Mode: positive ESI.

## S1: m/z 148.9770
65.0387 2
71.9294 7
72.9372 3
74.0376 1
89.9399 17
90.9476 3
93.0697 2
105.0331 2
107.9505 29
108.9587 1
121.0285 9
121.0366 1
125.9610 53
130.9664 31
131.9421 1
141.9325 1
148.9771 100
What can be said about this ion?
Likely inorganic or metal-containing ion. Observed at 19.4 min.

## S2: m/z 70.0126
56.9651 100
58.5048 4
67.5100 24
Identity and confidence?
Likely inorganic or metal-containing ion. This scan alone may not settle the call. Observed at 19.4 min.

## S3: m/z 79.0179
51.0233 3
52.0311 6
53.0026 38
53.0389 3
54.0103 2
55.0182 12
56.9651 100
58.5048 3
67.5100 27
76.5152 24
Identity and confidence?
Composition C5H3O+; not identified further. Possibly formed in the source. Some main peaks are unassigned, so the spectrum may be mixed. Observed at 19.5 min.

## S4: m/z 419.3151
57.0702 39 C4H9+
71.0856 100 C5H11+
85.1011 46 C6H13+
91.8840 6
133.9735 7
137.8983 7
149.0233 67 C8H5O3+
Which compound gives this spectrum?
Likely formula C26H42O4 ([M+H]+, ion C26H43O4+). Observed at 19.5 min.
Chance of each structure for C26H42O4 [M+H]+: Diisononyl phthalate, CC(C)CCCCCCOC(=O)c1ccccc1C(=O)OCCCCCCC(C)C (0.30) | Bis(3,5,5-trimethylhexyl) phthalate, CC(CCOC(=O)c1ccccc1C(=O)OCCC(C)CC(C)(C)C)CC(C)(C)C (0.05) | bis(2,4-dimethylheptyl) benzene-1,2-dicarboxylate, CCCC(C)CC(C)COC(=O)c1ccccc1C(=O)OCC(C)CC(C)CCC (0.03) | something else (0.62)

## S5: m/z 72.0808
53.0389 2
55.0546 63 C4H7+ loss of NH3
56.0498 2
57.0576 19
60.5201 2
72.0808 100 precursor
Which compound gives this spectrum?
Composition C4H10N+; not identified further. Observed at 19.5 min.

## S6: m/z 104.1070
53.0480 1
58.0654 13 C3H8N+ loss of C2H6O
60.0811 15 C3H10N+ loss of C2H4O
62.9292 5
78.9971 2
86.0967 1 C5H12N+ loss of H2O
92.0789 1
96.8802 1
97.0076 10
104.1070 100 precursor
Annotation?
Tentatively Choline, C[N+](C)(C)CCO or a related isomer (C5H14NO, [M]+). Likely class: Organonitrogen compounds. Observed at 19.5 min.
Chance of each structure for C5H14NO [M]+: Choline, C[N+](C)(C)CCO (0.46) | something else (0.54)

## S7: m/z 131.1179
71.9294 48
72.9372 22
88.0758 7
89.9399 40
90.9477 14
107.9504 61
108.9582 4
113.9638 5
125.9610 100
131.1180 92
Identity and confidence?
Composition C6H15N2O+; not identified further. Some main peaks are unassigned, so the spectrum may be mixed. Observed at 19.5 min.

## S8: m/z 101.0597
53.0390 3
55.0546 63 C4H7+ loss of CH2O2
56.0499 2
57.0701 5 C4H9+ loss of CO2
59.0495 24 C3H7O+ loss of C2H2O
59.9306 9
59.9407 2
69.0336 6 C4H5O+ loss of CH4O
72.9372 5
73.0648 44 C4H9O+ loss of CO
78.0095 3
79.9622 3
83.0490 2
83.0855 100
87.0024 2
89.0022 4
90.9481 3
98.0074 5
101.0595 12 precursor
What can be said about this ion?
Likely formula C5H8O2 ([M+H]+, ion C5H9O2+). Observed at 19.5 min.
Chance of each structure for C5H8O2 [M+H]+: Methyl methacrylate, C=C(C)C(=O)OC (0.20) | Tiglic acid, CC=C(C)C(=O)O (0.05) | something else (0.75)

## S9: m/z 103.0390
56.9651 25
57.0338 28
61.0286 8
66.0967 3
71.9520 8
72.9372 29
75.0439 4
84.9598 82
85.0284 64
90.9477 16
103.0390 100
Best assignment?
Likely formula C4H6O3 ([M+H]+, ion C4H7O3+). Observed at 19.5 min.

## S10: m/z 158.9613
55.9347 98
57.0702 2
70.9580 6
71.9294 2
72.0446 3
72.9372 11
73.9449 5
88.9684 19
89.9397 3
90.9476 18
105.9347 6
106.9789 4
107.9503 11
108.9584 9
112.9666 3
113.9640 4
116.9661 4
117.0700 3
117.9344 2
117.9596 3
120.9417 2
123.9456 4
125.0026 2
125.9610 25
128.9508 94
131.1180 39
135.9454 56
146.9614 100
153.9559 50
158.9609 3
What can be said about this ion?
Likely inorganic or metal-containing ion. Observed at 19.5 min.

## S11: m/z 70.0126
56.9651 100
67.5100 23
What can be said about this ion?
Likely inorganic or metal-containing ion. This scan alone may not settle the call. Observed at 19.5 min.

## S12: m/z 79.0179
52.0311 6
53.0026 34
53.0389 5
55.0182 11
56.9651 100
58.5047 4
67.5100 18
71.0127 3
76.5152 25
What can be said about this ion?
Composition C5H3O+; not identified further. Possibly formed in the source. Some main peaks are unassigned, so the spectrum may be mixed. Observed at 19.6 min.

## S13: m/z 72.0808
53.0390 2
55.0546 59 C4H7+ loss of NH3
56.0497 2
57.0576 22
60.5200 2
72.0808 100 precursor
Which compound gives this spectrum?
Likely formula C4H9N ([M+H]+, ion C4H10N+). Observed at 19.6 min.
Chance of each structure: Pyrrolidine, C1CCNC1 as [M+H]+ (0.12) | 1-amino-2-methylpropan-2-ol, CC(C)(O)CN as [M+H-H2O]+ (0.05) | something else (0.83)

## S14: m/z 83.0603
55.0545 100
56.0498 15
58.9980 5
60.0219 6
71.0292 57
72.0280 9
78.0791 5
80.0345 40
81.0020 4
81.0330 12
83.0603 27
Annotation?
Likely formula C4H6N2 ([M+H]+, ion C4H7N2+). Observed at 19.7 min.

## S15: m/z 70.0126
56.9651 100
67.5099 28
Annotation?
Likely inorganic or metal-containing ion. This scan alone may not settle the call. Observed at 19.7 min.

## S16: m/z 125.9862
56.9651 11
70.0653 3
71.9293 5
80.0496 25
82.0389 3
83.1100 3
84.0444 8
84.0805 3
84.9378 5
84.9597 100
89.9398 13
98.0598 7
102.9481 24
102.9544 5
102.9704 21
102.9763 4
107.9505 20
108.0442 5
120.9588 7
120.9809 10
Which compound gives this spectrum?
Likely inorganic or metal-containing ion. Observed at 19.7 min.

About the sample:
Source: Homo sapiens
This injection: method: LC-MS/MS positive, data-dependent MS2 setting IE0; material: plasma
Study: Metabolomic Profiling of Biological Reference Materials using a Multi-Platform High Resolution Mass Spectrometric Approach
